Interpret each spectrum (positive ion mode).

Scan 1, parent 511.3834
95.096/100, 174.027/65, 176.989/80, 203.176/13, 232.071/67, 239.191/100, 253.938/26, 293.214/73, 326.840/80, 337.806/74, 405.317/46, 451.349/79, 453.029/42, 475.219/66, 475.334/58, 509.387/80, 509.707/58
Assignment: Ion formula probably C33H51O4+. A better scan would help confirm this. Much of the strong signal is not assigned to this ion. tR 8.0 min.

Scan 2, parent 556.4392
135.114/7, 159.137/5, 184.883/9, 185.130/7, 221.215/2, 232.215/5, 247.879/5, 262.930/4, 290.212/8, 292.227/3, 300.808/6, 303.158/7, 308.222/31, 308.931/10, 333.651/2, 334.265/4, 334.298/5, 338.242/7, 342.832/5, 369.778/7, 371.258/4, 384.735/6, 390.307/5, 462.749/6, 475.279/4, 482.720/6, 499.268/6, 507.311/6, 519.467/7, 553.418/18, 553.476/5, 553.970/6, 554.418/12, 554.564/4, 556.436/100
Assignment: Formula candidates: C35H58NO4+ 0.19. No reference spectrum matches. tR 8.2 min.

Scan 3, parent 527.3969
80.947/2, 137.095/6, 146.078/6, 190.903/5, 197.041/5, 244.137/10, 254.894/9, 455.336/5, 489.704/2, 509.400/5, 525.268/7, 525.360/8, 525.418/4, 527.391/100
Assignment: Ion formula probably C28H56NaO7+. Another ion of the same compound would help confirm this. tR 8.2 min.

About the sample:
Organism or sample type: Homo sapiens
MS platform: maXis
Extract: ethanol-water 1:1
Method: C18 reverse phase, ESI positive, maXis
Clinical group: healthy
Material: facial skin swab
Title: Shiseido skin samples
